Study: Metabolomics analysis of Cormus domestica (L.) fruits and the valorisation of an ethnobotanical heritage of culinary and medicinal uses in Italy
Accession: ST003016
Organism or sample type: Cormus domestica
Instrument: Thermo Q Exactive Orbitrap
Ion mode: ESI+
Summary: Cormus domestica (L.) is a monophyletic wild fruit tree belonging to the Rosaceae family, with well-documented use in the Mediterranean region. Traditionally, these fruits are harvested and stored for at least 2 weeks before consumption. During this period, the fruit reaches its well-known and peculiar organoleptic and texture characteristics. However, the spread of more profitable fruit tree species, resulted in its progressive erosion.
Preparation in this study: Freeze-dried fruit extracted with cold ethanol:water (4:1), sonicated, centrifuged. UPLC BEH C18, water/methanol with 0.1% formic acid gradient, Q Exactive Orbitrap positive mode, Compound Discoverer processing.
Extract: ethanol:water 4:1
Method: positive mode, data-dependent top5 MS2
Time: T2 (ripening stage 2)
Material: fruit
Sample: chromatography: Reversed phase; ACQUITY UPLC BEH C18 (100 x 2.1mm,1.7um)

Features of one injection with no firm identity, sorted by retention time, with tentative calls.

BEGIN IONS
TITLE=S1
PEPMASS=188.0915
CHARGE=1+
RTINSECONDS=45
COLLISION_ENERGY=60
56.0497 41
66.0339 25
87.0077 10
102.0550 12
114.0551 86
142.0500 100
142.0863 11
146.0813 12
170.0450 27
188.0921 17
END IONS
C8H14NO4+; most likely C8H13NO4 as [M+H]+. No structure assigned. Confidence 0.73. The spectrum may be mixed.
Fragment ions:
- 56.0497 C3H6N+
- 66.0339 C4H4N+
- 87.0077 C3H3O3+
- 102.0550 C4H8NO2+ loss of C4H6O2
- 114.0551 C5H8NO2+ loss of C3H6O2
- 142.0500 C6H8NO3+ loss of C2H6O
- 142.0863 C7H12NO2+ loss of CH2O2
- 146.0813 C6H12NO3+ loss of C2H2O
- 188.0921 C8H14NO4+ (precursor)

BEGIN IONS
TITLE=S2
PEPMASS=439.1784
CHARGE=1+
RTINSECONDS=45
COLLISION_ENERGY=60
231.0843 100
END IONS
Tentative composition C16H32NaO12+. This ion alone may not settle the call. Confidence 0.67.
Fragment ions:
- 231.0843 C8H16NaO6+

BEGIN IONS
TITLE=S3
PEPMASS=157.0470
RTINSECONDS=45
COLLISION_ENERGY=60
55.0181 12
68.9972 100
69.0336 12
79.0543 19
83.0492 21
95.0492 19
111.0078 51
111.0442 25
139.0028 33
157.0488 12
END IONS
The ion is C5H10NaO4+. This ion alone may not settle the call. The spectrum may be mixed.

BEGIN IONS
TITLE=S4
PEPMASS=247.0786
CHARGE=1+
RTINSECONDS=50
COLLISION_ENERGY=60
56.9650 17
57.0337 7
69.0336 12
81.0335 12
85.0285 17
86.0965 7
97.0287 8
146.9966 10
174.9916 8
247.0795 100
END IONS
Fragments with one fitting formula: 97.0287 C5H5O2+, 85.0285 C4H5O2+, 81.0335 C5H5O+, 69.0336 C4H5O+, 57.0337 C3H5O+.

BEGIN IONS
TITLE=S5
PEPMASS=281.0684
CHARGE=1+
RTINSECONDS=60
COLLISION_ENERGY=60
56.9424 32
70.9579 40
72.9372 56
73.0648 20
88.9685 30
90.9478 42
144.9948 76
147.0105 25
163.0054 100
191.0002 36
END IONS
Fragments with one fitting formula: 73.0648 C4H9O+.

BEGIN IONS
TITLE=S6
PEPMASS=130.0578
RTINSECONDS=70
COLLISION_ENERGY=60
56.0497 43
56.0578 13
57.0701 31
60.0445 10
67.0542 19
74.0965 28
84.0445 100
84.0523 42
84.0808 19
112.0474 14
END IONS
Losses from the precursor: CH2O2 to 84.0523. Fragments with one fitting formula: 84.0808 C5H10N+, 67.0542 C5H7+, 60.0445 C2H6NO+, 57.0701 C4H9+, 56.0497 C3H6N+. The spectrum may be mixed.

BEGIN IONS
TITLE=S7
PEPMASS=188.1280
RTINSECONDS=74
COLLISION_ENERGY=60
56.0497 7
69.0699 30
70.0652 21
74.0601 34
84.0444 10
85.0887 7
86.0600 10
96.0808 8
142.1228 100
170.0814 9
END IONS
Likely 4-methyl-2-(2-oxopropylamino)pentanoic acid, CC(=O)CNC(CC(C)C)C(=O)O or a close isomer (C9H17NO3, [M+H]+). Confidence 0.73.
Fragment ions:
- 56.0497 C3H6N+
- 69.0699 C5H9+
- 70.0652 C4H8N+
- 74.0601 C3H8NO+
- 84.0444 C4H6NO+
- 86.0600 C4H8NO+
- 96.0808 C6H10N+ loss of C3H8O3
- 142.1228 C8H16NO+ loss of CH2O2
Candidates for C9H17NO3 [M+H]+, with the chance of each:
- 0.73 4-methyl-2-(2-oxopropylamino)pentanoic acid, CC(=O)CNC(CC(C)C)C(=O)O
- 0.06 CC(C)CC(NC(C)C=O)C(=O)O
- 0.21 not listed

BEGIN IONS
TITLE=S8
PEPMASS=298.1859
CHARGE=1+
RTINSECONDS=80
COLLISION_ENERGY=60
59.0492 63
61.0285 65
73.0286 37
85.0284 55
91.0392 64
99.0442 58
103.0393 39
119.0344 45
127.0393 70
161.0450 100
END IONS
Tentative composition C12H28NO7+. Confidence 0.75.
Fragment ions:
- 59.0492 C3H7O+
- 61.0285 C2H5O2+
- 73.0286 C3H5O2+
- 85.0284 C4H5O2+
- 91.0392 C3H7O3+
- 99.0442 C5H7O2+
- 103.0393 C4H7O3+
- 119.0344 C4H7O4+
- 127.0393 C6H7O3+
- 161.0450 C6H9O5+
Candidates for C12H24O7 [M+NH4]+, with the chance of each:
- 0.07 2-(hydroxymethyl)-7-pentoxyoxepane-3,4,5,6-tetrol, CCCCCOC1OC(CO)C(O)C(O)C(O)C1O
- 0.03 2-(1-hydroxyhexoxy)-6-(hydroxymethyl)oxane-3,4,5-triol, CCCCCC(O)OC1OC(CO)C(O)C(O)C1O
- 0.90 not listed

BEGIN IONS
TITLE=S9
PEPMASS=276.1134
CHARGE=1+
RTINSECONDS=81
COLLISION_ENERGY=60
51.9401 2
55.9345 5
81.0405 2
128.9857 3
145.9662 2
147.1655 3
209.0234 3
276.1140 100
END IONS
Tentative composition C10H20NaO7+. What was isolated is the M+1 isotope of that ion.

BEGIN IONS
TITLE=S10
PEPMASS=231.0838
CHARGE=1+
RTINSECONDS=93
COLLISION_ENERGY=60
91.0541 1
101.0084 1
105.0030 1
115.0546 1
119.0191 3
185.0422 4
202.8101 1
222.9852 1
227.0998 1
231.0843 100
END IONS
Losses from the precursor: C2H6O to 185.0422. Fragments with one fitting formula: 115.0546 C9H7+, 91.0541 C7H7+.

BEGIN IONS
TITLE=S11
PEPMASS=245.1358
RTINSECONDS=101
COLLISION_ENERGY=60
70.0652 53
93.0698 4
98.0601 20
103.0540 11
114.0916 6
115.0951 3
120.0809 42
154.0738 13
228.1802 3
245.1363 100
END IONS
Fragments with one fitting formula: 120.0809 C8H10N+, 114.0916 C6H12NO+, 103.0540 C8H7+, 98.0601 C5H8NO+, 93.0698 C7H9+, 70.0652 C4H8N+. The spectrum may be mixed.

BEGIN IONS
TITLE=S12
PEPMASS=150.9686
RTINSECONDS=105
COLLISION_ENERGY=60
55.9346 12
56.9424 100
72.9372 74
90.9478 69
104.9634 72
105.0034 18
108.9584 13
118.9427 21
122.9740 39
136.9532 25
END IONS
Reads as inorganic or metal-containing ion. Confidence 0.80.

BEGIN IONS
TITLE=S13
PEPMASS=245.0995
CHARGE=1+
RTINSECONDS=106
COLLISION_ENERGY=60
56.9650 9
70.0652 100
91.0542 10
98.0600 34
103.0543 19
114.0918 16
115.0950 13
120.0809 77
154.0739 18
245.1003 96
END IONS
Fragments with one fitting formula: 120.0809 C8H10N+, 114.0918 C6H12NO+, 103.0543 C8H7+, 98.0600 C5H8NO+, 91.0542 C7H7+, 70.0652 C4H8N+. The spectrum may be mixed.

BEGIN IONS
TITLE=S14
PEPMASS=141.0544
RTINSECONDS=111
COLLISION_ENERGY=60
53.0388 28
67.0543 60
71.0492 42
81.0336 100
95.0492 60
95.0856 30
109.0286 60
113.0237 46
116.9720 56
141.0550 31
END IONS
C7H9O3+; most likely C7H8O3 as [M+H]+. No structure assigned. Confidence 0.82. The spectrum may be mixed.
Fragment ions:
- 53.0388 C4H5+ loss of C3H4O3
- 67.0543 C5H7+ loss of C2H2O3
- 71.0492 C4H7O+ loss of C3H2O2
- 81.0336 C5H5O+ loss of C2H4O2
- 95.0492 C6H7O+ loss of CH2O2
- 109.0286 C6H5O2+ loss of CH4O
- 113.0237 C5H5O3+ loss of C2H4
- 141.0550 C7H9O3+ (precursor)

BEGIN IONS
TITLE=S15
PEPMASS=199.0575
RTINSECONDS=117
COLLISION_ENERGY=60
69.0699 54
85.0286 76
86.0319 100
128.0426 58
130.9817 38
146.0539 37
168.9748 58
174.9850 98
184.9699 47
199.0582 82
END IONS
Fragments with one fitting formula: 85.0286 C4H5O2+, 69.0699 C5H9+.

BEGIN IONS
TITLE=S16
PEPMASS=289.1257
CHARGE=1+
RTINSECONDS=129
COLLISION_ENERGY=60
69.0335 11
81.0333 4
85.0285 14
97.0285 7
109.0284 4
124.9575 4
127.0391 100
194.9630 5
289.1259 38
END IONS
Candidate ion formulas, none certain: C11H22NaO7+ (score 0.39, explains 62%). Fragments with one fitting formula: 97.0285 C5H5O2+, 85.0285 C4H5O2+, 69.0335 C4H5O+. The spectrum may be mixed.

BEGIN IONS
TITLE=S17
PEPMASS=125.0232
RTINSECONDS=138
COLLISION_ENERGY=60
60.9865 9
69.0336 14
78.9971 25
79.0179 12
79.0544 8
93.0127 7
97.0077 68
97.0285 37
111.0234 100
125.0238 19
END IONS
Tentative composition C6H5O3+. Much of the strong signal is not assigned to this ion. The spectrum may be mixed.

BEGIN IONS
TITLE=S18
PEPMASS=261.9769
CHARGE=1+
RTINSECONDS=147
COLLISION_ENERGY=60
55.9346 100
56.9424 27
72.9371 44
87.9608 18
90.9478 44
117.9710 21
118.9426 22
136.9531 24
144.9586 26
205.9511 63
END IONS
Reads as inorganic or metal-containing ion. Confidence 0.80.

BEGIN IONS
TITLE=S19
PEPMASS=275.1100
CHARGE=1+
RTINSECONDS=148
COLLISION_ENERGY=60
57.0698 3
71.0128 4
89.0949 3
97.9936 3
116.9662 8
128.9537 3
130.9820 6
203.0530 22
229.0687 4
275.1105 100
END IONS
Tentative composition C10H20NaO7+. Confidence 0.51.
Fragment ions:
- 57.0698 C4H9+
- 71.0128 C3H3O2+
- 203.0530 C6H12NaO6+ loss of C4H8O
- 229.0687 C8H14NaO6+ loss of C2H6O
- 275.1105 C10H20NaO7+ (precursor)
Candidates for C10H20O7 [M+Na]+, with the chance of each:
- 0.19 2-(1-ethoxyethoxy)-6-(hydroxymethyl)oxane-3,4,5-triol, CCOC(C)OC1OC(CO)C(O)C(O)C1O
- 0.81 not listed

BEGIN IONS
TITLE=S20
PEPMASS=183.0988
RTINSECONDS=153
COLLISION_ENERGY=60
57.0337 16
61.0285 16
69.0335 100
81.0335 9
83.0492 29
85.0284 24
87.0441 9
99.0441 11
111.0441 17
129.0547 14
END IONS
Tentative composition C6H11N6O+. This spectrum alone may not be enough to confirm it. Confidence 0.69. The spectrum may be mixed.
Candidates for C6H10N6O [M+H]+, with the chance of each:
- 0.15 dacarbazine, CN(C)N=Nc1[nH]cnc1C(N)=O
- 0.85 not listed

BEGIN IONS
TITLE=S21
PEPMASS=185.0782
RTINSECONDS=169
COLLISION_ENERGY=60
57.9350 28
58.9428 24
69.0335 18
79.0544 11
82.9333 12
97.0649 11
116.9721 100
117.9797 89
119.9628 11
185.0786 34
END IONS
No annotation. The spectrum may be mixed.

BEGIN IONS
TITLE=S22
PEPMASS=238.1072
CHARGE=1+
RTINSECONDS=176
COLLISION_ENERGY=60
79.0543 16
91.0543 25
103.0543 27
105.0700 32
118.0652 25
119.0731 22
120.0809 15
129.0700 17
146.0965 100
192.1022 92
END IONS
[M+H]+ of C12H15NO4; a weak lead is 1-carboxyethylphenylalanine, CC(NC(Cc1ccccc1)C(=O)O)C(=O)O or something close to it. Confidence 0.64.
Fragment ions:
- 79.0543 C6H7+
- 91.0543 C7H7+
- 103.0543 C8H7+
- 105.0700 C8H9+
- 118.0652 C8H8N+
- 119.0731 C8H9N+•
- 120.0809 C8H10N+
- 129.0700 C10H9+
- 146.0965 C10H12N+ loss of C2H4O4
- 192.1022 C11H14NO2+ loss of CH2O2
Candidates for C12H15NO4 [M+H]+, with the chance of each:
- 0.27 1-carboxyethylphenylalanine, CC(NC(Cc1ccccc1)C(=O)O)C(=O)O
- 0.73 not listed

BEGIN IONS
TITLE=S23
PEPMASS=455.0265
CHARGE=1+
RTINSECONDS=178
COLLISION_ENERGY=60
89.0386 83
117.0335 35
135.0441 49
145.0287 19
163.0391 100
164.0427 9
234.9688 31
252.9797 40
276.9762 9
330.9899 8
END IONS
Candidate ion formulas, none certain: C12H16N4O11PS+ (score 0.51, explains 97%). If right, neutral C12H15N4O11PS, [M+H]+. If C12H16N4O11PS+: peaks explained: 330.9899 C9H8N4O6PS+, 145.0287 C9H5O2+, 135.0441 C8H7O2+, 89.0386 C7H5+.

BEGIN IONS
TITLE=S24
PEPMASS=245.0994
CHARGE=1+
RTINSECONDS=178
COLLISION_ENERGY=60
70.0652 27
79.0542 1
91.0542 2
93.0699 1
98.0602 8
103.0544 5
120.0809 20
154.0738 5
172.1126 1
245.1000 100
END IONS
Fragments with one fitting formula: 120.0809 C8H10N+, 103.0544 C8H7+, 98.0602 C5H8NO+, 93.0699 C7H9+, 91.0542 C7H7+, 79.0542 C6H7+, 70.0652 C4H8N+.

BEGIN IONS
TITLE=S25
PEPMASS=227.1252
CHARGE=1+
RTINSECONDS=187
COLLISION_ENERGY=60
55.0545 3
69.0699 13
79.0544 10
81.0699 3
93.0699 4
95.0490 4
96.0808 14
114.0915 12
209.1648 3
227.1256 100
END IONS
Fragments with one fitting formula: 96.0808 C6H10N+, 69.0699 C5H9+, 55.0545 C4H7+.

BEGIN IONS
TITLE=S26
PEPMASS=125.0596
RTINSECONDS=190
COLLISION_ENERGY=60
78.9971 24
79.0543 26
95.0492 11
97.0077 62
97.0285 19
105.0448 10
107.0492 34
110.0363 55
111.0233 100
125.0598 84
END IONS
C7H9O2+; most likely C7H8O2 as [M+H]+. No structure assigned. The spectrum may be mixed.

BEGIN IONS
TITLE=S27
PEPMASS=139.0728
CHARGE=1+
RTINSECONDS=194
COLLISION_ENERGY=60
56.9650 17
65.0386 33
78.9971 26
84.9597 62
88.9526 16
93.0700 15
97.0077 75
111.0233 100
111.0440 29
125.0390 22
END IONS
Fragments with one fitting formula: 65.0386 C5H5+.

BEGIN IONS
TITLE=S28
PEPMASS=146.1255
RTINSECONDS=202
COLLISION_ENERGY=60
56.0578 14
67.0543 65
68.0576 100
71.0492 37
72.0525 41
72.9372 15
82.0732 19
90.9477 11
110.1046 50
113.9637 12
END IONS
The ion is C8H17O2+. What was isolated is the M+1 isotope of that ion. The spectrum may be mixed.

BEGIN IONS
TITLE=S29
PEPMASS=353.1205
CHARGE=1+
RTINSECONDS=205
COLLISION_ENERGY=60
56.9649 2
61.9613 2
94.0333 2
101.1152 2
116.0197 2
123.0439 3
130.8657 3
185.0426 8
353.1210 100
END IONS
Tentative composition C15H22NaO8+. This scan alone may not settle the call.

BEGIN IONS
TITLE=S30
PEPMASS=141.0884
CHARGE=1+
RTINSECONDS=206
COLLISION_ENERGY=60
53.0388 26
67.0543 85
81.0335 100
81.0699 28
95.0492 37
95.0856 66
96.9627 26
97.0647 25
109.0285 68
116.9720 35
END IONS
Tentative composition C8H13O2+. Confidence 0.87. The spectrum may be mixed.
Fragment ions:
- 53.0388 C4H5+ loss of C4H8O2
- 67.0543 C5H7+ loss of C3H6O2
- 81.0335 C5H5O+ loss of C3H8O
- 81.0699 C6H9+ loss of C2H4O2
- 95.0492 C6H7O+ loss of C2H6O
- 95.0856 C7H11+ loss of CH2O2
- 97.0647 C6H9O+ loss of C2H4O

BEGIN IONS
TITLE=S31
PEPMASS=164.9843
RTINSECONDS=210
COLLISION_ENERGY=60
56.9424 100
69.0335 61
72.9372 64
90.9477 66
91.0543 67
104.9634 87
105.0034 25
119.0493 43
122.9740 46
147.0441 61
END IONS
Losses from the precursor: C2H2O to 122.9740, C2H4O2 to 104.9634. Fragments with one fitting formula: 69.0335 C4H5O+. The spectrum may be mixed.

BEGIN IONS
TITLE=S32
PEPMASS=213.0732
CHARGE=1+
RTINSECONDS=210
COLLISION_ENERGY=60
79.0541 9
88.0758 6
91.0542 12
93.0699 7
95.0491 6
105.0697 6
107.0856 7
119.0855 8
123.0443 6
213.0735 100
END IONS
Not annotated.

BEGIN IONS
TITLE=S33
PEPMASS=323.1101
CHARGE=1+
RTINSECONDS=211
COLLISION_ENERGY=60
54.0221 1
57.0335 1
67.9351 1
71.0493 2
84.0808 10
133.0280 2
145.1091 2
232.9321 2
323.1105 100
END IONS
Fragments with one fitting formula: 84.0808 C5H10N+, 71.0493 C4H7O+, 57.0335 C3H5O+.

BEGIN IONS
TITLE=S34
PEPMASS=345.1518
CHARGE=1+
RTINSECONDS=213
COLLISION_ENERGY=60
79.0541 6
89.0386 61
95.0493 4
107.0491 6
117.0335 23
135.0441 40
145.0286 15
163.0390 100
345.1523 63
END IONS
Candidate ion formulas, none certain: C14H26NaO8+ (score 0.32, explains 96%). Fragments with one fitting formula: 107.0491 C7H7O+, 89.0386 C7H5+, 79.0541 C6H7+.
